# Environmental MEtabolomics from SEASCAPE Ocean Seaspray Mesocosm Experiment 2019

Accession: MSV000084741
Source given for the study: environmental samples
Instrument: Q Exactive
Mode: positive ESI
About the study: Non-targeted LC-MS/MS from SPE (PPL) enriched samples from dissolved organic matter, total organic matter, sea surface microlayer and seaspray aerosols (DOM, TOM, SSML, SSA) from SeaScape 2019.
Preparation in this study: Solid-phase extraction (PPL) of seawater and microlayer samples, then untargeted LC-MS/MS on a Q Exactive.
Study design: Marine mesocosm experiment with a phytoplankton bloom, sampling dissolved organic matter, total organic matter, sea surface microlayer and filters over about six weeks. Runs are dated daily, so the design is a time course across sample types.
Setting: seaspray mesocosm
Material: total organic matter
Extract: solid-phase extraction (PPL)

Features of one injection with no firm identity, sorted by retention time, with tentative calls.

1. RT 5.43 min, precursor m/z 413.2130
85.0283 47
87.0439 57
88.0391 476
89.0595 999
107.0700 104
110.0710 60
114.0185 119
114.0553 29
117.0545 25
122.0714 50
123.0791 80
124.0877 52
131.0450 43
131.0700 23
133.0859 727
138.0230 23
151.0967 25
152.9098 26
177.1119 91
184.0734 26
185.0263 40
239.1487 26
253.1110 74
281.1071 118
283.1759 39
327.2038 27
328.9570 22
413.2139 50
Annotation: Fragment formulas: 133.0859 C6H13O3+, 114.0185 C4H4NO3+, 89.0595 C4H9O2+, 88.0391 C3H6NO2+. Tentative composition C16H33N2O10+. Confidence 0.54.
Structure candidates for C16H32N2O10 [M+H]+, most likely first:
NC(=O)NC(=O)OCCOCCOCCOCCOCCOCCOCCO (in silico), p=0.16
something else, p=0.84

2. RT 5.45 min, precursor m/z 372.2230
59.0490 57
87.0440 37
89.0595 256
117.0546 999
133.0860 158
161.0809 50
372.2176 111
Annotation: Assigned ions: 133.0860 C6H13O3+, 117.0546 C5H9O3+, 89.0595 C4H9O2+. Likely COC(=O)COCCOCCOCCOCCOCCOCCO (C15H30O9, [M+NH4]+). Likely class: Carboxylic acids and derivatives. Confidence 0.73.
Structure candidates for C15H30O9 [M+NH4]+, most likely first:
COC(=O)COCCOCCOCCOCCOCCOCCO, p=0.73
O=C(O)CCOCCOCCOCCOCCOCCOCCO, p=0.05
something else, p=0.22

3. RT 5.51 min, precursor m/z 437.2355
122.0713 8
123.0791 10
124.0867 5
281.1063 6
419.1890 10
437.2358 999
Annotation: Tentative composition C18H38NaO10+. A better scan would help confirm this.

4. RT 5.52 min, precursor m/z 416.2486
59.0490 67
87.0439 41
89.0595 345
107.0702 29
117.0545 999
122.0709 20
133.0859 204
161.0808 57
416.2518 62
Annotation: Peaks explained: 133.0859 C6H13O3+, 117.0545 C5H9O3+, 89.0595 C4H9O2+. Likely COC(=O)COCCOCCOCCOCCOCCOCCOCCO (C17H34O10, [M+NH4]+). Likely class: Carboxylic acids and derivatives. Confidence 0.70.
Structure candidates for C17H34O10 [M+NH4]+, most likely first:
COC(=O)COCCOCCOCCOCCOCCOCCOCCO, p=0.70
O=C(O)CCOCCOCCOCCOCCOCCOCCOCCO, p=0.04
something else, p=0.26

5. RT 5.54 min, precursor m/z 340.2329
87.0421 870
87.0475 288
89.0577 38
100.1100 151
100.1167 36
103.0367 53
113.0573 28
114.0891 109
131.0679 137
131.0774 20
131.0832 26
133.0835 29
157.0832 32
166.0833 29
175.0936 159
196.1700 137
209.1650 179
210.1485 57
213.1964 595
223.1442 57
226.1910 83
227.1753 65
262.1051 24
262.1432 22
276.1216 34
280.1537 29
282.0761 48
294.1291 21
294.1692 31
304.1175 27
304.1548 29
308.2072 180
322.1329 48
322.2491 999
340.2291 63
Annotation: Precursor loses CH4O to 308.2072. Tentative composition C15H34NO7+. The call may need more than this one scan. Some main peaks are unassigned, so the spectrum may be mixed.

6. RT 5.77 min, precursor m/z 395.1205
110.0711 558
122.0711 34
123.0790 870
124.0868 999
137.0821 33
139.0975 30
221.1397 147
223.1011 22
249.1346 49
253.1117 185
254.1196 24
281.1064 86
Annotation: Small ions: 124.0868 C6H10N3+, 110.0711 C5H8N3+. Commonly read as 110.0711 (histidine immonium), though other structures fit. Ranked ion formulas (unconfirmed): C17H23N4O3S2+ (score 0.49, explains 94%).

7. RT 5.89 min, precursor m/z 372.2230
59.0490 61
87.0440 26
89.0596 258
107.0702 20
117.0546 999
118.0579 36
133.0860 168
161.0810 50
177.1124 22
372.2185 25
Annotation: Main product ions: 117.0546 C5H9O3+, 89.0596 C4H9O2+. Likely COC(=O)COCCOCCOCCOCCOCCOCCO (C15H30O9, [M+NH4]+). Confidence 0.73.
Structure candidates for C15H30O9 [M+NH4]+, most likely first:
COC(=O)COCCOCCOCCOCCOCCOCCO, p=0.73
O=C(O)CCOCCOCCOCCOCCOCCOCCO, p=0.05
something else, p=0.22

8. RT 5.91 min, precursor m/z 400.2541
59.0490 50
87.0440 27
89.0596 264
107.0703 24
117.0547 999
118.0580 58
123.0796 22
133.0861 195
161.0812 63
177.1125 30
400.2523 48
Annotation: C17H38NO9+; most likely C17H34O9 as [M+NH4]+. No structure assigned. Likely class: Carboxylic acids and derivatives. Confidence 0.87.
Structure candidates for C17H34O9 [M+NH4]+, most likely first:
CCOCCOCCOCCOCCOCCOCCOCC(=O)OC, p=0.50
CCOC(=O)CCOCCOCCOCCOCCOCCOCCO, p=0.14
something else, p=0.36
